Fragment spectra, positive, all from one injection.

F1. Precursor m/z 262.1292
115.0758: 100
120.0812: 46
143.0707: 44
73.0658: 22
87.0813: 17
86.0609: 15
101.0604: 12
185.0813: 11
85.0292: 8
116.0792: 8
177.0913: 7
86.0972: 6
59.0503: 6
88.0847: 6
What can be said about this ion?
Fragments with one fitting formula: 143.0707 C7H11O3+, 115.0758 C6H11O2+, 101.0604 C5H9O2+, 87.0813 C5H11O+, 86.0972 C5H12N+, 86.0609 C4H8NO+, 85.0292 C4H5O2+, 73.0658 C4H9O+. Formula candidates: C11H20NO6+, score 0.45. Eluted at 6.3 min.

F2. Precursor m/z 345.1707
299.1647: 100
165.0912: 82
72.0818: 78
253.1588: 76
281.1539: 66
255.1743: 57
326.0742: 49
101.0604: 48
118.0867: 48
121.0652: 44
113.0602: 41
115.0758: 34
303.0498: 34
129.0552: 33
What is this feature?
Fragments with one fitting formula: 129.0552 C6H9O3+, 121.0652 C8H9O+, 118.0867 C5H12NO2+, 115.0758 C6H11O2+, 113.0602 C6H9O2+, 101.0604 C5H9O2+. Eluted at 6.3 min.

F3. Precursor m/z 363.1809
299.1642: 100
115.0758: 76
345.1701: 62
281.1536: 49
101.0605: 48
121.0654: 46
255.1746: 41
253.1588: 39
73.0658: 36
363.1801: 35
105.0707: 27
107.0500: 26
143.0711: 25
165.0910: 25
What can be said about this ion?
Fragments with one fitting formula: 143.0711 C7H11O3+, 121.0654 C8H9O+, 115.0758 C6H11O2+, 107.0500 C7H7O+, 105.0707 C8H9+, 101.0605 C5H9O2+, 73.0658 C4H9O+. Eluted at 6.3 min.

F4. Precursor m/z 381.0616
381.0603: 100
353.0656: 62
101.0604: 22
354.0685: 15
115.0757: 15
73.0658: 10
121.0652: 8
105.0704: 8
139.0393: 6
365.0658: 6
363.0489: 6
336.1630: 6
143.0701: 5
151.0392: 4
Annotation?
Formula candidates: C20H13O8+, score 0.52. If right, neutral C20H12O8, [M+H]+. Under C20H13O8+: fragment formulas: 353.0656 C19H13O7+, 151.0392 C8H7O3+. Eluted at 6.4 min.

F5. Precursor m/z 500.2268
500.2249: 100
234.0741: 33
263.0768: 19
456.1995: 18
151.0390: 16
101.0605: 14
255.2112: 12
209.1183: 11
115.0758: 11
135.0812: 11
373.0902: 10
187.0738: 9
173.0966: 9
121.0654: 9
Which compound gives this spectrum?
Fragments with one fitting formula: 135.0812 C9H11O+, 121.0654 C8H9O+, 115.0758 C6H11O2+, 101.0605 C5H9O2+. Eluted at 6.4 min.

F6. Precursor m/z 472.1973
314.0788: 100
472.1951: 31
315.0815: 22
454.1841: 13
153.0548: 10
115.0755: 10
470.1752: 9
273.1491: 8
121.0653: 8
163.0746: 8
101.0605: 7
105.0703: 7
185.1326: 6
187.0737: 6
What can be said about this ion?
Fragments with one fitting formula: 121.0653 C8H9O+, 105.0703 C8H9+, 101.0605 C5H9O2+. Eluted at 6.4 min.

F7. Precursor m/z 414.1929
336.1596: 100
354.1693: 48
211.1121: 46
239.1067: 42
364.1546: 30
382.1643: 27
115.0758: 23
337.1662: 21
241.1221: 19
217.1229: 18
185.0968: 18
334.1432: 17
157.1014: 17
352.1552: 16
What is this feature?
Ion C23H28NO6+, likely [M+H]+ of C23H27NO6; structure open. Eluted at 6.4 min.
Fragment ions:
115.0758: C6H11O2+
157.1014: C12H13+
185.0968: C13H13O+
211.1121: C15H15O+
217.1229: C14H17O2+ (C9H11NO4 lost)
239.1067: C16H15O2+ (C7H13NO4 lost)
241.1221: C16H17O2+ (C7H11NO4 lost)
334.1432: C21H20NO3+ (C2H8O3 lost)
336.1596: C21H22NO3+ (C2H6O3 lost)
337.1662: C18H25O6+ (C5H3N lost)
352.1552: C21H22NO4+ (C2H6O2 lost)
354.1693: C21H24NO4+ (C2H4O2 lost)
364.1546: C22H22NO4+ (CH6O2 lost)
382.1643: C22H24NO5+ (CH4O lost)

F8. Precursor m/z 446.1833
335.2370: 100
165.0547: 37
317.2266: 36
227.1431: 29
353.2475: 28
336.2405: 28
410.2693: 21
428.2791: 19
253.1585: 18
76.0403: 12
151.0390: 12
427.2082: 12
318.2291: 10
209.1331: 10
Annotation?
Best ion formula, uncertain: C23H28NO8+. A better scan would help confirm this. Some main peaks are unassigned, so the spectrum may be mixed. Eluted at 6.4 min.

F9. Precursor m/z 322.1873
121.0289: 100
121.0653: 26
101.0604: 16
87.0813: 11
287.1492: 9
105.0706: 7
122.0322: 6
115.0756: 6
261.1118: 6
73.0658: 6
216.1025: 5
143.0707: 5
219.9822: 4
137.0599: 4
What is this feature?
Fragments with one fitting formula: 121.0653 C8H9O+, 115.0756 C6H11O2+, 105.0706 C8H9+, 101.0604 C5H9O2+, 87.0813 C5H11O+, 73.0658 C4H9O+. Eluted at 6.4 min.

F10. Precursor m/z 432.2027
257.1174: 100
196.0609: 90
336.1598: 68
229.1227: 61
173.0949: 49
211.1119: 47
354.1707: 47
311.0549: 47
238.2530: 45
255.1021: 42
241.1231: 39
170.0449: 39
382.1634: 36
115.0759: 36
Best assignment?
Reads as calcium adduct ion (CaC17H34N3O7+). Eluted at 6.5 min.

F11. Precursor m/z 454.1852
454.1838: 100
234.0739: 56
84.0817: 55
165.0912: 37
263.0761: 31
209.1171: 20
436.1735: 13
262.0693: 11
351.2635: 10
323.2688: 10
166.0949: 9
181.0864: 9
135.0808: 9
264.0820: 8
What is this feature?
Fragments with one fitting formula: 135.0808 C9H11O+, 84.0817 C5H10N+. Commonly read as 84.0817 (lysine or pipecolate immonium), though other structures fit. Formula candidates: C20H33KNO8+, score 0.08. Eluted at 6.5 min.

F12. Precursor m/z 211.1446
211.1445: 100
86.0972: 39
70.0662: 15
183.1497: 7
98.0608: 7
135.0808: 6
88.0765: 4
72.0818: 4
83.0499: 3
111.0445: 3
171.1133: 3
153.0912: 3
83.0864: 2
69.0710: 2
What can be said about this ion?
Ion C11H19N2O2+, likely [M+H]+ of C11H18N2O2; structure open. Likely class: Carboxylic acids and derivatives. Eluted at 6.5 min.
Fragment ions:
69.0710: C5H9+ (C6H10N2O2 lost)
70.0662: C4H8N+ (C7H11NO2 lost)
72.0818: C4H10N+ (C7H9NO2 lost)
83.0499: C5H7O+ (C6H12N2O lost)
83.0864: C6H11+ (C5H8N2O2 lost)
86.0972: C5H12N+ (C6H7NO2 lost)
88.0765: C4H10NO+ (C7H9NO lost)
98.0608: C5H8NO+ (C6H11NO lost)
111.0445: C6H7O2+ (C5H12N2 lost)
135.0808: C9H11O+ (C2H8N2O lost)
153.0912: C9H13O2+ (C2H6N2 lost)
171.1133: C8H15N2O2+ (C3H4 lost)
183.1497: C10H19N2O+ (CO lost)
211.1445: precursor
Ranked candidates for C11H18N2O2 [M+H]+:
Cyclo(proline-leucine), CC(C)CC1NC(=O)C2CCCN2C1=O, p=0.18
something else, p=0.82

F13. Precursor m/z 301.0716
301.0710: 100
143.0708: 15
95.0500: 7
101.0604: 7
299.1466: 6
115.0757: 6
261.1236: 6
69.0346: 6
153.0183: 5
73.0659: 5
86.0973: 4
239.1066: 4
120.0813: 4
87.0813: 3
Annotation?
Fragments with one fitting formula: 143.0708 C7H11O3+, 120.0813 C8H10N+, 115.0757 C6H11O2+, 101.0604 C5H9O2+, 95.0500 C6H7O+, 87.0813 C5H11O+, 86.0973 C5H12N+. Commonly read as 120.0813 (phenylalanine immonium), 86.0973 (leucine or isoleucine immonium), though other structures fit. Eluted at 6.5 min.

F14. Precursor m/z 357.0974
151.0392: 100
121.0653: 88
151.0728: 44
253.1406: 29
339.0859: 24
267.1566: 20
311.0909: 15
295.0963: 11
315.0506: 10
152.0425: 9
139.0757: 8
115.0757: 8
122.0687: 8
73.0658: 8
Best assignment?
Fragments with one fitting formula: 121.0653 C8H9O+, 115.0757 C6H11O2+. Eluted at 6.5 min.

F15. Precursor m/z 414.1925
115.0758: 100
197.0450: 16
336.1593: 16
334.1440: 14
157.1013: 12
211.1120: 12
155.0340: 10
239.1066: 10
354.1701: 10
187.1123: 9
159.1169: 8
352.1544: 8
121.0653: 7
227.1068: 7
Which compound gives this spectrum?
Reads as calcium adduct ion (CaC17H32N3O6+). Eluted at 6.6 min.

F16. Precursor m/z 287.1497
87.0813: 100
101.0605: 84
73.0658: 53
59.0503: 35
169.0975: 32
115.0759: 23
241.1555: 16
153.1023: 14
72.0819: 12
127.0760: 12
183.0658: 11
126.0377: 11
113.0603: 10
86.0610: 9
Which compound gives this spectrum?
Fragments with one fitting formula: 127.0760 C7H11O2+, 115.0759 C6H11O2+, 113.0603 C6H9O2+, 101.0605 C5H9O2+, 87.0813 C5H11O+, 86.0610 C4H8NO+. Eluted at 6.6 min.

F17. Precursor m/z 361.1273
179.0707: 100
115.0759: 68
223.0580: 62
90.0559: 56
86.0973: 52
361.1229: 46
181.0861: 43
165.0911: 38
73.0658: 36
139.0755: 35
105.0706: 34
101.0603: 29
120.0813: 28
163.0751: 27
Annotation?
Fragments with one fitting formula: 120.0813 C8H10N+, 115.0759 C6H11O2+, 105.0706 C8H9+, 101.0603 C5H9O2+, 90.0559 C3H8NO2+, 86.0973 C5H12N+. Commonly read as 120.0813 (phenylalanine immonium), 86.0973 (leucine or isoleucine immonium), though other structures fit. Eluted at 6.6 min.

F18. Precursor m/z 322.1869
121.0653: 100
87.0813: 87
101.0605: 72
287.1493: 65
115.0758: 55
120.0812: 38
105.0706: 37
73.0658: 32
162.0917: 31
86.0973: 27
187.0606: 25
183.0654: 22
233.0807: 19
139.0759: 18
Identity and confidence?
Best ion formula, uncertain: C14H28NO7+. A better scan would help confirm this. Eluted at 6.6 min.
Fragment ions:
73.0658: C4H9O+
87.0813: C5H11O+
101.0605: C5H9O2+
105.0706: C8H9+
115.0758: C6H11O2+
121.0653: C8H9O+
139.0759: C8H11O2+ (C6H17NO5 lost)
162.0917: C10H12NO+ (C4H16O6 lost)
287.1493: C14H23O6+ (H2O + NH3 lost)

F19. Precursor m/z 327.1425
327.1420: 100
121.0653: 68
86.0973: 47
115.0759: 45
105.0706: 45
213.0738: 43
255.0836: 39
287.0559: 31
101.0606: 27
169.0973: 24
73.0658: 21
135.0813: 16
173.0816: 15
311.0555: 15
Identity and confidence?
Fragments with one fitting formula: 135.0813 C9H11O+, 121.0653 C8H9O+, 115.0759 C6H11O2+, 105.0706 C8H9+, 101.0606 C5H9O2+, 86.0973 C5H12N+, 73.0658 C4H9O+. Commonly read as 86.0973 (leucine or isoleucine immonium), though other structures fit. Eluted at 6.6 min.

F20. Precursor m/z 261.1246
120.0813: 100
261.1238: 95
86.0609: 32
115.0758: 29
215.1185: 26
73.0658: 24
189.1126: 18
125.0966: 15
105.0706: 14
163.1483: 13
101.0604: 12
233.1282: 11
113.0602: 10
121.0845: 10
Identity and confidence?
Ion C14H17N2O3+, likely [M+H]+ of C14H16N2O3; structure open. Likely class: Carboxylic acids and derivatives. A better scan would help confirm this. Eluted at 6.6 min.
Fragment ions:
73.0658: C4H9O+ (C10H8N2O2 lost)
86.0609: C4H8NO+ (C10H9NO2 lost)
101.0604: C5H9O2+ (C9H8N2O lost)
105.0706: C8H9+ (C6H8N2O3 lost)
113.0602: C6H9O2+ (C8H8N2O lost)
115.0758: C6H11O2+ (C8H6N2O lost)
120.0813: C8H10N+ (C6H7NO3 lost)
125.0966: C8H13O+ (C6H4N2O2 lost)
215.1185: C13H15N2O+ (CH2O2 lost)
233.1282: C13H17N2O2+ (CO lost)
261.1238: precursor
Ranked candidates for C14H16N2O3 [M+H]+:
cyclo(Phe-4-Hyp), O=C1C(Cc2ccccc2)N=C(O)C2CC(O)CN12, p=0.28
cyclo(-L-Phe-D-6-Hyp), O=C1C(Cc2ccccc2)N=C(O)C2(O)CCCN12, p=0.17
O=C1NC(Cc2ccccc2)C(=O)N2CCC(O)C12, p=0.05
3S-hydroxylcyclo(S-Pro-S-Phe), O=C1NC(Cc2ccccc2)C(=O)N2C(O)CCC12, p=0.04
something else, p=0.46

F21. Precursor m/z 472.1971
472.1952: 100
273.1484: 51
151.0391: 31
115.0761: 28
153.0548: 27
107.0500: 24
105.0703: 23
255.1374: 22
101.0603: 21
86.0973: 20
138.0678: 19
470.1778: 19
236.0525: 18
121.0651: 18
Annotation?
Fragments with one fitting formula: 121.0651 C8H9O+, 115.0761 C6H11O2+, 107.0500 C7H7O+, 105.0703 C8H9+, 101.0603 C5H9O2+, 86.0973 C5H12N+. Commonly read as 86.0973 (leucine or isoleucine immonium), though other structures fit. Eluted at 6.6 min.

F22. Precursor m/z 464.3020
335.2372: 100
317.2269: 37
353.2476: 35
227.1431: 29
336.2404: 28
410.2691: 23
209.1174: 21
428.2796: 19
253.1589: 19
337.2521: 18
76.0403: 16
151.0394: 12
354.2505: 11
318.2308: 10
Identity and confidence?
Tentatively 7-oxo-glycodeoxycholate, CC(CCC(=O)NCC(=O)O)C1CCC2C3C(=O)CC4CC(O)CCC4(C)C3CC(O)C12C (C26H41NO6, [M+H]+). Eluted at 6.7 min.
Fragment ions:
76.0403: C2H6NO2+
151.0394: C8H7O3+
209.1174: C12H17O3+
227.1431: C16H19O+
253.1589: C18H21O+
317.2269: C24H29+ (C2H13NO6 lost)
335.2372: C24H31O+ (C2H11NO5 lost)
337.2521: C24H33O+ (C2H9NO5 lost)
353.2476: C24H33O2+ (C2H9NO4 lost)
410.2691: C26H36NO3+ (3 H2O lost)
428.2796: C26H38NO4+ (2 H2O lost)
Ranked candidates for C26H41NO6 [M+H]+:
7-oxo-glycodeoxycholate, CC(CCC(=O)NCC(=O)O)C1CCC2C3C(=O)CC4CC(O)CCC4(C)C3CC(O)C12C, p=0.53
something else, p=0.47

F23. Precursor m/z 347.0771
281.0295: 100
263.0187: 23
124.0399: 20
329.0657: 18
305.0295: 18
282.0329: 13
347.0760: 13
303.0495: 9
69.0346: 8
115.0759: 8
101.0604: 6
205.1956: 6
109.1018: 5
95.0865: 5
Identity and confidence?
Formula candidates: C17H15O8+, score 0.85. Under C17H15O8+: fragments: 329.0657 C17H13O7+, 305.0295 C14H9O8+, 303.0495 C15H11O7+, 281.0295 C12H9O8+, 263.0187 C12H7O7+, 101.0604 C5H9O2+, 69.0346 C4H5O+. Eluted at 6.7 min.

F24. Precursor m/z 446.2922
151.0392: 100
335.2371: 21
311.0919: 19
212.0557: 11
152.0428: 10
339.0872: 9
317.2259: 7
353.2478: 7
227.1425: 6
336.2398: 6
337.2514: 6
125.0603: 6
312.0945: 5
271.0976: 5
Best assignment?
Best ion formula, uncertain: C26H40NO5+. This ion alone may not settle the call. Eluted at 6.7 min.
Fragment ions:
125.0603: C7H9O2+
151.0392: C8H7O3+
212.0557: C9H10NO5+
317.2259: C24H29+ (C2H11NO5 lost)
335.2371: C24H31O+ (C2H9NO4 lost)
353.2478: C24H33O2+ (C2H7NO3 lost)

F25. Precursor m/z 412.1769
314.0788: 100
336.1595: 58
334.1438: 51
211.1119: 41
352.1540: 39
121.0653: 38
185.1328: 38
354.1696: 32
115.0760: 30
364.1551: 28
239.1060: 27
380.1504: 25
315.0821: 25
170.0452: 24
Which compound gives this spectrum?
Likely metal adduct ion. Eluted at 6.7 min.

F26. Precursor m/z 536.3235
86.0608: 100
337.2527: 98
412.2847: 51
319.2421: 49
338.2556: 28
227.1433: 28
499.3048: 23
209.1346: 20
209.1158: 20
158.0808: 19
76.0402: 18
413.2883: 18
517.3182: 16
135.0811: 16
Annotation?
Fragments with one fitting formula: 135.0811 C9H11O+, 86.0608 C4H8NO+, 76.0402 C2H6NO2+. Eluted at 6.7 min.

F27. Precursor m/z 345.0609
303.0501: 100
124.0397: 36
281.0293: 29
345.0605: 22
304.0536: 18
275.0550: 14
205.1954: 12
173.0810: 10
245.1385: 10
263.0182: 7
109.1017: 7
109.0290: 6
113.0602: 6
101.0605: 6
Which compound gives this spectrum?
Fragments with one fitting formula: 124.0397 C6H6NO2+, 113.0602 C6H9O2+, 109.1017 C8H13+, 109.0290 C6H5O2+, 101.0605 C5H9O2+. Eluted at 6.7 min.

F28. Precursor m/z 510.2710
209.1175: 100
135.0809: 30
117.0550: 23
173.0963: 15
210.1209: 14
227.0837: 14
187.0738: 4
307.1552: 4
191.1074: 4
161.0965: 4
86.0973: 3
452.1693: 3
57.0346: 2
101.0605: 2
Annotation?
Ion C26H40NO9+, likely [M+NH4]+ of C26H36O9; structure open. Likely class: Benzene and substituted derivatives. Eluted at 6.7 min.
Fragment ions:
117.0550: C5H9O3+
135.0809: C9H11O+
173.0963: C12H13O+
191.1074: C12H15O2+
209.1175: C12H17O3+
307.1552: C17H23O5+

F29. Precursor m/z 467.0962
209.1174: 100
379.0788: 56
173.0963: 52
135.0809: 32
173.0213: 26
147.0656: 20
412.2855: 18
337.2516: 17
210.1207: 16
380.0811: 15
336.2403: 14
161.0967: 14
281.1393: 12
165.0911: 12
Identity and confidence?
Fragments with one fitting formula: 135.0809 C9H11O+. Eluted at 6.7 min.

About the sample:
Organism: Fusarium fujikuroi
Acquired on: Q Exactive
Material: culture extract
Treatment: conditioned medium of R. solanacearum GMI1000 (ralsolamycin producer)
Medium: low-nitrogen ICI medium (6 mM NH4NO3)
Dataset: Fusarium
Keywords: Co-Culture 10% ICI 100% ICI
